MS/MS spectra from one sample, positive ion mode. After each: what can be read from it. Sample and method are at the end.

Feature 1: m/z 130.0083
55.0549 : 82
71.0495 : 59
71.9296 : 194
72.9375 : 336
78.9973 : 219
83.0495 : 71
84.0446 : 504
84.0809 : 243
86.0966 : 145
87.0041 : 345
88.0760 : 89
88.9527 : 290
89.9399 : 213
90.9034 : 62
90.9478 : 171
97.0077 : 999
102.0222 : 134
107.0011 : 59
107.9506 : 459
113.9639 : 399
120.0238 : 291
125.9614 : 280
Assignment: Formula: undetermined. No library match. It comes off at 1.5 min.

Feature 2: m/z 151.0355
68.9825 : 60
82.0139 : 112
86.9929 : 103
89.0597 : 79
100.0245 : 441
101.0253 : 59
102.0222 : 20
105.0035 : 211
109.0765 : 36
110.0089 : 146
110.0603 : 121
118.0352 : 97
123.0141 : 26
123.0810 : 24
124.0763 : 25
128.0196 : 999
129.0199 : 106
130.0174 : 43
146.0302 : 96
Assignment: Likely magnesium adduct ion: MgC5H7N2O2+. It comes off at 1.6 min.

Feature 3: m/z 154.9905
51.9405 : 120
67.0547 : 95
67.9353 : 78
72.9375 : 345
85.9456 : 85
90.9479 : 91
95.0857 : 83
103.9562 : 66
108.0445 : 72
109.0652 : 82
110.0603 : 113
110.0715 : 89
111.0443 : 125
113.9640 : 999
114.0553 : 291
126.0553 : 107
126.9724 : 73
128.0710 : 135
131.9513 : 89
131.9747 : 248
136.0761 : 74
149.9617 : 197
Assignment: Likely iron adduct ion: FeC4H7N2O+. It comes off at 1.6 min.

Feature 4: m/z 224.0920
76.0396 : 499 (C2H6NO2+)
93.0699 : 21
107.0493 : 999 (C7H7O+ hydroxybenzyl)
108.0527 : 61
113.9640 : 53
121.0651 : 65 (C8H9O+)
131.9747 : 23
137.9646 : 37
141.9590 : 41
149.0599 : 32
155.9749 : 133
156.9828 : 62
159.9460 : 33
159.9693 : 34
177.9569 : 64
182.9623 : 21
200.9727 : 75
224.0919 : 21 (C11H14NO4+ (precursor))
Assignment: [M+H]+ of C11H13NO4, probably 2-[3-(4-hydroxyphenyl)propanoylamino]acetic acid, O=C(O)CNC(=O)CCc1ccc(O)cc1. Class: Carboxylic acids and derivatives. It comes off at 1.6 min.
Possible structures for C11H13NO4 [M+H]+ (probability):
2-[3-(4-hydroxyphenyl)propanoylamino]acetic acid, O=C(O)CNC(=O)CCc1ccc(O)cc1, p=0.74
something else, p=0.26

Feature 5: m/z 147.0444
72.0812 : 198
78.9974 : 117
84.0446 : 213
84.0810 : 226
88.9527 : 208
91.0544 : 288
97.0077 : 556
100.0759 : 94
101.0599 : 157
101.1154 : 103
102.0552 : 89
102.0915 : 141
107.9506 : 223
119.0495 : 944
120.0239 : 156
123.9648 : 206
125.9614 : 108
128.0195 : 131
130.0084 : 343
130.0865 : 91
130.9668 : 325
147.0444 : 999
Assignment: Losses from the precursor: CO to 119.0495. Low-mass fragments fit 100.0759 C5H10NO+, 91.0544 C7H7+, 84.0810 C5H10N+, 84.0446 C4H6NO+, 72.0812 C4H10N+. Commonly read as 91.0544 (benzyl or tropylium), 84.0810 (lysine or pipecolate immonium), 84.0446 (glutamate or glutamine fragment), though other structures fit. Formula: undetermined. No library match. It comes off at 1.6 min.

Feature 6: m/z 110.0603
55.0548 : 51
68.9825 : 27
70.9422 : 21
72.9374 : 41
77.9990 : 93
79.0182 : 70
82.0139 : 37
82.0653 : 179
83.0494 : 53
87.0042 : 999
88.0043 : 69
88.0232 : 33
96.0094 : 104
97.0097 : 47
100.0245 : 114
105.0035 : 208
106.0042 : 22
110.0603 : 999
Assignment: Ion formula probably C6H8NO+. A better scan would help confirm this. Some main peaks are unassigned, so the spectrum may be mixed. It comes off at 1.7 min.

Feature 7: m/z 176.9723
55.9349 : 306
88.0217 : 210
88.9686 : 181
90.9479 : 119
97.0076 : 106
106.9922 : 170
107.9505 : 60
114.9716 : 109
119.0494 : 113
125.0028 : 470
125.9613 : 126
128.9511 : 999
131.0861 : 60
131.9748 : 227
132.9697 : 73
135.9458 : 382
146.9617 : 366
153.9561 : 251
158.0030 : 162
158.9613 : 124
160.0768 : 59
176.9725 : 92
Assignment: Likely inorganic or metal-containing ion. It comes off at 1.7 min.

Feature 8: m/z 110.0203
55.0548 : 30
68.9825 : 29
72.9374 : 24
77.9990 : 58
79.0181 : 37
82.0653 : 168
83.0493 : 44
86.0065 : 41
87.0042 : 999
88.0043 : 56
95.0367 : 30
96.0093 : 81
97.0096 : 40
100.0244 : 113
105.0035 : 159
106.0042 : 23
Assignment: Likely magnesium adduct ion: MgC2H4N3O+. It comes off at 1.7 min.

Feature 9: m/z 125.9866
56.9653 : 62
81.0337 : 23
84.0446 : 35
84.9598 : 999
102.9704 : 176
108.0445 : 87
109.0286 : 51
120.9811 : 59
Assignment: Likely calcium adduct ion: CaC3H4NO2+. It comes off at 1.8 min.

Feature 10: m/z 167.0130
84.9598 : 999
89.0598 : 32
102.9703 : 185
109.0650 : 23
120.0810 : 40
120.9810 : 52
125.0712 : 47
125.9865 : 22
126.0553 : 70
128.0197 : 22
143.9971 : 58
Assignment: Likely calcium adduct ion: CaC5H7N2O2+. It comes off at 1.8 min.

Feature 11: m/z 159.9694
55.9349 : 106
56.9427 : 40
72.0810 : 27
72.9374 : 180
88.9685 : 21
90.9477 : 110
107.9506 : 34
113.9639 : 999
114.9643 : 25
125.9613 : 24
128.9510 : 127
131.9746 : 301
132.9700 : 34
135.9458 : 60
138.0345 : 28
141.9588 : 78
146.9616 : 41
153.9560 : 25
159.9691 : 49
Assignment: Likely inorganic or metal-containing ion. It comes off at 1.8 min.

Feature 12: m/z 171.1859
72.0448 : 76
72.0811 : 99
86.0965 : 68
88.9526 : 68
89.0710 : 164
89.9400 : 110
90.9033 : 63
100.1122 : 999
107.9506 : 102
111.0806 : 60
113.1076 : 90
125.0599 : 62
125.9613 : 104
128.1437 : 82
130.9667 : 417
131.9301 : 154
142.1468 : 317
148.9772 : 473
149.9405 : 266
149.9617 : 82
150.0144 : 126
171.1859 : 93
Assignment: Ion formula C10H23N2+; adduct and structure open. A better scan would help confirm this. Some main peaks are unassigned, so the spectrum may be mixed. It comes off at 1.9 min.

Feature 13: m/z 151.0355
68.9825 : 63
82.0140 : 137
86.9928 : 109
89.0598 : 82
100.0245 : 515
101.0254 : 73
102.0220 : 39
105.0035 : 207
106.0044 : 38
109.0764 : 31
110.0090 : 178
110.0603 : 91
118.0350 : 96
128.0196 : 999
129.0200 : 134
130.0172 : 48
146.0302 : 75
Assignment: Likely magnesium adduct ion: MgC5H7N2O2+. It comes off at 1.9 min.

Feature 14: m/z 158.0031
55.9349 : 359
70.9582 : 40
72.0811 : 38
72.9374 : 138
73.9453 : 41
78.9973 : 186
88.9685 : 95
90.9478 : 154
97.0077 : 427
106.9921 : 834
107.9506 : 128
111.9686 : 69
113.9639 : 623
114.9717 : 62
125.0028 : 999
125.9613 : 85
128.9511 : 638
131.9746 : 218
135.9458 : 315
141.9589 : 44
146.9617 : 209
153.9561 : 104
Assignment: Likely iron adduct ion: FeC5H10O2+. A better scan would help confirm this. It comes off at 1.9 min.

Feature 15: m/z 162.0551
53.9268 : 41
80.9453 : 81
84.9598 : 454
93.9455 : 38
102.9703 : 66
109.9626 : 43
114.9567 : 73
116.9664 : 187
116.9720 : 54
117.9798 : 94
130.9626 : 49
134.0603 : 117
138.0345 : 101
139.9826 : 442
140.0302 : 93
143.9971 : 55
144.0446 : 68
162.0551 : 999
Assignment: Likely magnesium adduct ion: MgC3H12N3OS+. It comes off at 1.9 min.

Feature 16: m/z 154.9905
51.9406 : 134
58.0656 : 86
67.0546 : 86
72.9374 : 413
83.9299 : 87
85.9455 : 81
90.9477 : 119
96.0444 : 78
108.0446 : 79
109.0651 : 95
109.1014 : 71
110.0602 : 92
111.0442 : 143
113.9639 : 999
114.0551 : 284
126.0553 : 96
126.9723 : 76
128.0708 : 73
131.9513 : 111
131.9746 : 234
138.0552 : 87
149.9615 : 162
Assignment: Likely iron adduct ion: FeC4H7N2O+. It comes off at 2.0 min.

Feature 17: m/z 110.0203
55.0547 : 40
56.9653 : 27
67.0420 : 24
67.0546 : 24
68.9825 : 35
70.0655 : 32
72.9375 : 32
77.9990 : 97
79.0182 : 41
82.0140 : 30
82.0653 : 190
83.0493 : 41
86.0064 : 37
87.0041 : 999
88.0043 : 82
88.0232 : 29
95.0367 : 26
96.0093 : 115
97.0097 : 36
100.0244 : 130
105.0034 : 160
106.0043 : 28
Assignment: Likely magnesium adduct ion: MgC2H4N3O+. It comes off at 2.1 min.

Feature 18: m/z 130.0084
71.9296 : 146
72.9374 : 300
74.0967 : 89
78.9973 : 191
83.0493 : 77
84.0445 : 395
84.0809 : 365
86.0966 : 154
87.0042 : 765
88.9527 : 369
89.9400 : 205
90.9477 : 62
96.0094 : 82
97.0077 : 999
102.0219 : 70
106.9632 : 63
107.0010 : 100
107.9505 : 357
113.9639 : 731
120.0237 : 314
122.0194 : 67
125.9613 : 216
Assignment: Formula: undetermined. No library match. It comes off at 2.1 min.

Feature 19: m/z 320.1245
70.0291 : 304 (C3H4NO+)
70.0656 : 51 (C4H8N+)
84.0810 : 52 (C5H10N+)
86.0966 : 76 (C5H12N+)
116.0709 : 35
125.0965 : 52 (C8H13O+)
130.0656 : 142 (C9H8N+)
132.0812 : 158 (C9H10N+)
143.0454 : 220 (C5H7N2O3+)
146.0603 : 184 (C9H8NO+)
158.0841 : 114 (C10H10N2+•)
159.0917 : 303 (C10H11N2+)
160.1160 : 35
188.0710 : 999 (C11H10NO2+)
189.0744 : 154
205.0975 : 326 (C11H13N2O2+)
256.1082 : 77 (C14H14N3O2+ loss of CH2O2 + H2O)
274.1189 : 358 (C14H16N3O3+ loss of CH2O2)
275.1222 : 58
284.1031 : 41 (C15H14N3O3+ loss of 2 H2O)
302.1130 : 44 (C15H16N3O4+ loss of H2O)
320.1243 : 252 (C15H18N3O5+ (precursor))
Assignment: Tentatively NC(CC(=O)NC(Cc1c[nH]c2ccccc12)C(=O)O)C(=O)O or a related isomer (C15H17N3O5, [M+H]+). Class: Carboxylic acids and derivatives. It comes off at 2.1 min.
Possible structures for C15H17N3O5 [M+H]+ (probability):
NC(CC(=O)NC(Cc1c[nH]c2ccccc12)C(=O)O)C(=O)O, p=0.40
aspartyltryptophan, NC(CC(=O)O)C(=O)NC(Cc1c[nH]c2ccccc12)C(=O)O, p=0.21
something else, p=0.39

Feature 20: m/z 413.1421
65.0720 : 39
70.0291 : 52 (C3H4NO+)
70.0656 : 87 (C4H8N+)
84.0809 : 70 (C5H10N+)
86.0965 : 123 (C5H12N+)
93.0635 : 39
115.1169 : 45
116.0708 : 86 (C5H10NO2+)
120.0658 : 176 (C4H10NO3+)
136.0621 : 999 (C5H6N5+ protonated adenine)
162.0411 : 717 (C6H4N5O+)
201.1233 : 51 (C9H17N2O3+)
281.0994 : 769 (C10H13N6O4+)
Assignment: [M+H]+ of C15H20N6O8, probably N6-Threonylcarbamoyladenosine, CC(O)C(NC(=O)Nc1ncnc2c1ncn2C1OC(CO)C(O)C1O)C(=O)O. Class: Purine nucleosides. It comes off at 2.1 min.
Possible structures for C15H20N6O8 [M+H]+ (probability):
N6-Threonylcarbamoyladenosine, CC(O)C(NC(=O)Nc1ncnc2c1ncn2C1OC(CO)C(O)C1O)C(=O)O, p=0.75
something else, p=0.25

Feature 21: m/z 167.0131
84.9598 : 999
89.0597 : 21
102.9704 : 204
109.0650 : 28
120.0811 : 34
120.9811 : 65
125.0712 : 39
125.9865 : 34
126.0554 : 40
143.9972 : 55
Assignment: Likely inorganic or metal-containing ion. It comes off at 2.2 min.

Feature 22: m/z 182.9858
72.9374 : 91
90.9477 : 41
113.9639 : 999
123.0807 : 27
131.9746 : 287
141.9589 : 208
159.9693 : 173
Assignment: Likely inorganic or metal-containing ion. It comes off at 2.2 min.

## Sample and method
Organism: Mus musculus
Acquired on: Q Exactive
Preparation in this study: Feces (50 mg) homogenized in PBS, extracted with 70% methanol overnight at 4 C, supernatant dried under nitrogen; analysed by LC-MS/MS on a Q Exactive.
Treatment: mono-colonized with Clostridium sporogenes
Material: feces
Title: Mono-Colonized GF Reporter Mice
MassIVE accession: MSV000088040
